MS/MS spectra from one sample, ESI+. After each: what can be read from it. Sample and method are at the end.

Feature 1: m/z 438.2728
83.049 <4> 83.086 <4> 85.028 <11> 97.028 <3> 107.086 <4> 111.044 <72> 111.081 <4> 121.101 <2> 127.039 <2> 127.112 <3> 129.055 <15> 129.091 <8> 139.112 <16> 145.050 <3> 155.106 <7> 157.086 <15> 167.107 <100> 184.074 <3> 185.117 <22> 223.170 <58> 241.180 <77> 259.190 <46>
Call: Small ions: 157.086 C8H13O3+, 139.112 C9H15O+, 129.055 C6H9O3+, 111.044 C6H7O2+, 85.028 C4H5O2+. Observed at 2.7 min.

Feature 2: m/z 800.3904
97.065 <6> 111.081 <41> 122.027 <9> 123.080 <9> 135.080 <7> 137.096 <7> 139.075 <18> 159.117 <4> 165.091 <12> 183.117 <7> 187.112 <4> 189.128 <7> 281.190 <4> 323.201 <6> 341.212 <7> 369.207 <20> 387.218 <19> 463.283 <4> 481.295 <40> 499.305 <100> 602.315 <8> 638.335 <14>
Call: Likely formula C39H61NO14S ([M+H]+, ion C39H62NO14S+). Likely class: Steroids and steroid derivatives. Confidence 0.76. Observed at 2.7 min.
Peak formulas, by exact mass: 638.335: C33H52NO9S+ | 499.305: C30H43O6+ | 481.295: C30H41O5+ | 387.218: C23H31O5+ | 369.207: C23H29O4+ | 341.212: C22H29O3+ | 323.201: C22H27O2+ | 189.128: C13H17O+ | 183.117: C14H15+ | 165.091: C10H13O2+ | 139.075: C8H11O2+ | 137.096: C9H13O+ | 135.080: C9H11O+ | 123.080: C8H11O+ | 122.027: C3H8NO2S+ | 111.081: C7H11O+ | 97.065: C6H9O+
Chance of each structure for C39H61NO14S [M+H]+: CC1(C)C(=O)C(OC2OC(CO)C(O)C(O)C2O)CC2C1=CCC1C2(C)C(=O)CC2(C)C(C(C)(O)C(=O)CC(SCC(N)C(=O)O)C(C)(C)O)C(O)CC12C (in silico) 14% | other 86%

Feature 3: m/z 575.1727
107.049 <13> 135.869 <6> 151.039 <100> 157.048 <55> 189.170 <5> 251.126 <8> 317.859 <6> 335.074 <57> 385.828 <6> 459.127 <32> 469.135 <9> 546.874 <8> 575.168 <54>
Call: Formula candidates: C26H32NaO13+, score 0.38. Small ions: 107.049 C7H7O+. Observed at 2.7 min.

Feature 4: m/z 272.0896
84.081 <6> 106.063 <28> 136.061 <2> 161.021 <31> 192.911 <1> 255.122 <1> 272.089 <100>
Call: Likely formula C13H15NO4 ([M+Na]+, ion C13H15NNaO4+). Confidence 0.78. Observed at 2.6 min.
Peak formulas, by exact mass: 272.089: C13H15NNaO4+ (precursor) | 161.021: C7H6NaO3+ | 136.061: C4H10NO4+ | 106.063: C5H9NNa+ | 84.081: C5H10N+
Chance of each structure for C13H15NO4 [M+Na]+: 1-(3-hydroxybenzoyl)piperidine-2-carboxylic acid, O=C(O)C1CCCCN1C(=O)c1cccc(O)c1 17% | other 83%

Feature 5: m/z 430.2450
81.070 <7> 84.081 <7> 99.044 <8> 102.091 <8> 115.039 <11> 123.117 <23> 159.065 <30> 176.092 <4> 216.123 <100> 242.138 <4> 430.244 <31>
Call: [M+H]+ of C21H35NO8, probably COC(=O)CCC(=O)OCCN1C(C)(C)CC(OC(=O)CCC(=O)OC)CC1(C)C. Likely class: Carboxylic acids and derivatives. Confidence 0.78. Observed at 2.6 min.
Peak formulas, by exact mass: 430.244: C21H36NO8+ (precursor) | 242.138: C12H20NO4+ | 216.123: C10H18NO4+ | 159.065: C7H11O4+ | 123.117: C9H15+ | 115.039: C5H7O3+ | 102.091: C5H12NO+ | 99.044: C5H7O2+ | 84.081: C5H10N+ tetrahydropyridinium (piperidine type) | 81.070: C6H9+
Chance of each structure for C21H35NO8 [M+H]+: COC(=O)CCC(=O)OCCN1C(C)(C)CC(OC(=O)CCC(=O)OC)CC1(C)C 78% | other 22%

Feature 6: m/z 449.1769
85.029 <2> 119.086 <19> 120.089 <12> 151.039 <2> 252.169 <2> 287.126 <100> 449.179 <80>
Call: Tentative composition C21H30NaO9+. A better scan would help confirm this. Confidence 0.69. Observed at 2.5 min.
Peak formulas, by exact mass: 449.179: C21H30NaO9+ (precursor) | 287.126: C15H20NaO4+ | 119.086: C9H11+

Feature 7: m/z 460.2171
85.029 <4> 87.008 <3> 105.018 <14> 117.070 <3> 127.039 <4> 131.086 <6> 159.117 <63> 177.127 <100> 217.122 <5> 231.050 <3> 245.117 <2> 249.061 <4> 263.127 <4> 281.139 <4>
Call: Tentative composition C19H35NNaO10+. A better scan would help confirm this. Confidence 0.66. Observed at 2.6 min.
Peak formulas, by exact mass: 217.122: C14H17O2+ | 177.127: C12H17O+ | 159.117: C12H15+ | 131.086: C10H11+ | 127.039: C6H7O3+ | 105.018: C3H5O4+

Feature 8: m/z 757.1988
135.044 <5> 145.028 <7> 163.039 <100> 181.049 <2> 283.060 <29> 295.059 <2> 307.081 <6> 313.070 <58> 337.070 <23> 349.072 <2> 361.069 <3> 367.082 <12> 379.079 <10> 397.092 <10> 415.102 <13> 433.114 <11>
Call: [M+H]+ of C36H36O18; a weak lead is O=C(C=Cc1ccc(O)c(O)c1)OCC1OC(OC2C(c3c(O)cc4oc(-c5ccc(O)cc5)cc(=O)c4c3O)OC(CO)C(O)C2O)C(O)C(O)C1O or something close to it. Likely class: Flavonoids. Confidence 0.53. Observed at 2.5 min.
Peak formulas, by exact mass: 433.114: C21H21O10+ | 415.102: C21H19O9+ | 397.092: C21H17O8+ | 367.082: C20H15O7+ | 337.070: C19H13O6+ | 313.070: C17H13O6+ | 307.081: C15H15O7+ | 283.060: C16H11O5+ | 163.039: C9H7O3+ | 145.028: C9H5O2+ | 135.044: C8H7O2+
Chance of each structure for C36H36O18 [M+H]+: O=C(C=Cc1ccc(O)c(O)c1)OCC1OC(OC2C(c3c(O)cc4oc(-c5ccc(O)cc5)cc(=O)c4c3O)OC(CO)C(O)C2O)C(O)C(O)C1O 23% | Isovitexin 7-O-(6'''-caffeoyl)-glucopyranoside, O=C(C=Cc1ccc(O)c(O)c1)OCC1OC(Oc2cc3oc(-c4ccc(O)cc4)cc(=O)c3c(O)c2C2OC(CO)C(O)C(O)C2O)C(O)C(O)C1O 8% | other 69%

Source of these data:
Organism: Cucumis melo
Instrument: Q Exactive
Material: root
Treatment: Pseudomonas 1606 and 3610 together
Data set: bacterized plants
MassIVE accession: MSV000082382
